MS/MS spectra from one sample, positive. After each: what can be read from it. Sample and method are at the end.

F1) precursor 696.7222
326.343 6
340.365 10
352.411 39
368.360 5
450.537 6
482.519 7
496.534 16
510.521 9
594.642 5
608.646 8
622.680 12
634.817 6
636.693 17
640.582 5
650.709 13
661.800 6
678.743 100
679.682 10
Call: Likely inorganic or metal-containing ion. RT 4050 s.

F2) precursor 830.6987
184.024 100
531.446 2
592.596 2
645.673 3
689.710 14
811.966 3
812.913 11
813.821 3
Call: Ion formula probably C48H97NO7P+. A better scan would help confirm this. RT 4072 s.

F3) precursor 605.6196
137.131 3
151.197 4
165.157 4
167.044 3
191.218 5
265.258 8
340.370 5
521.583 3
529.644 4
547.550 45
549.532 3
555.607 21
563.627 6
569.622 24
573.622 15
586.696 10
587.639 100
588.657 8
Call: Likely inorganic or metal-containing ion. RT 4061 s.

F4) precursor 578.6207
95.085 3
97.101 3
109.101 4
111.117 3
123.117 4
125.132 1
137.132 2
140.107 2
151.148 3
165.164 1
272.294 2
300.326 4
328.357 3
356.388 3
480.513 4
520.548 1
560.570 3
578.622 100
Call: Candidate ion formulas, none certain: C39H80NO+ (89% of fragment height). Assuming C39H80NO+: assigned ions: 480.513 C32H66NO+, 356.388 C23H50NO+, 328.357 C21H46NO+, 300.326 C19H42NO+, 272.294 C17H38NO+, 165.164 C12H21+, 151.148 C11H19+, 137.132 C10H17+, 125.132 C9H17+, 123.117 C9H15+, 111.117 C8H15+, 109.101 C8H13+, 97.101 C7H13+, 95.085 C7H11+. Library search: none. RT 4061 s.

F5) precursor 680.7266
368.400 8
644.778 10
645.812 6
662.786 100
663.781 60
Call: Likely inorganic or metal-containing ion. A better scan would help confirm this. RT 4046 s.

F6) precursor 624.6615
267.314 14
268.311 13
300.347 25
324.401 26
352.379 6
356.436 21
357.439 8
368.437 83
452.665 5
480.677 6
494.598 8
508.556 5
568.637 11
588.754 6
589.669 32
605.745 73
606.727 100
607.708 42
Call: Likely inorganic or metal-containing ion. A better scan would help confirm this. RT 4067 s.

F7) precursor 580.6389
109.101 1 C8H13+
254.284 1 C17H36N+
268.299 2 C18H38N+
272.294 7 C17H38NO+
282.315 1 C19H40N+
284.331 1 C19H42N+
296.331 3 C20H42N+
300.326 10 C19H42NO+
310.347 1 C21H44N+
314.305 1
324.362 3 C22H46N+
328.357 9 C21H46NO+
338.376 1 C23H48N+
352.393 2 C24H50N+
356.388 4 C23H50NO+
519.550 1
562.632 3
580.638 100 C39H82NO+ precursor
Call: Ion C39H82NO+, likely [M+H]+ of C39H81NO; structure open. RT 4057 s.

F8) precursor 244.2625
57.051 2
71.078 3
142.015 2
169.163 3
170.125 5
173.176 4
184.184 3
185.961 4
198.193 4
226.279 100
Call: Ion formula probably C15H34NO+. Some main peaks are unassigned, so the spectrum may be mixed. RT 4068 s.

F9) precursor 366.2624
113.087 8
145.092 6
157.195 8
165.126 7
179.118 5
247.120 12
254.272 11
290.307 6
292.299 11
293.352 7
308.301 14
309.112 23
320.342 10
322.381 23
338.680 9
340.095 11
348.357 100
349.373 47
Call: Ion formula probably C21H36NO4+. RT 4070 s.

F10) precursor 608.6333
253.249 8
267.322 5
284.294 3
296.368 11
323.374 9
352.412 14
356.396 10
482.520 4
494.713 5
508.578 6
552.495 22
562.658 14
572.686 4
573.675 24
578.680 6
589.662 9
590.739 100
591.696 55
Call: Ion formula probably C40H82NO2+. A better scan would help confirm this. RT 4048 s.

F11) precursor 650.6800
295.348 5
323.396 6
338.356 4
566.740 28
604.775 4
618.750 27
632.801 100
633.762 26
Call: Likely inorganic or metal-containing ion. RT 4049 s.

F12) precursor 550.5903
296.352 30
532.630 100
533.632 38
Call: Ion formula probably C37H76NO+. RT 4053 s.

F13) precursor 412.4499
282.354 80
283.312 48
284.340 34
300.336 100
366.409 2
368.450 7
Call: The ion is C27H58NO+. A better scan would help confirm this. Some main peaks are unassigned, so the spectrum may be mixed. RT 4056 s.

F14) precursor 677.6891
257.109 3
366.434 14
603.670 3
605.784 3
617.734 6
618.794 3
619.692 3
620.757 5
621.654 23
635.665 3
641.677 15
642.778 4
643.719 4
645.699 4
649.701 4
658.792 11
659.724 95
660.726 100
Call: Likely inorganic or metal-containing ion. RT 4063 s.

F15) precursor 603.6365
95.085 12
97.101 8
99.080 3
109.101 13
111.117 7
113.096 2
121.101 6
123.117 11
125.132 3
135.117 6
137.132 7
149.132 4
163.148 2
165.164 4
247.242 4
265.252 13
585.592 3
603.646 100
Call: Low-mass fragments fit 165.164 C12H21+, 163.148 C12H19+, 149.132 C11H17+, 137.132 C10H17+, 135.117 C10H15+, 125.132 C9H17+, 123.117 C9H15+, 121.101 C9H13+, 111.117 C8H15+, 109.101 C8H13+, 97.101 C7H13+, 95.085 C7H11+. No formula scored well. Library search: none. RT 4050 s.

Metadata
Sample origin: Homo sapiens
Mass spectrometer: LTQ Orbitrap Velos
Treatment: mock infection
Time: 0 h
Material: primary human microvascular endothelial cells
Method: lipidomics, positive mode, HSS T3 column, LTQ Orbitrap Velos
Extract: MPLEx chloroform phase (lipids)
Dataset: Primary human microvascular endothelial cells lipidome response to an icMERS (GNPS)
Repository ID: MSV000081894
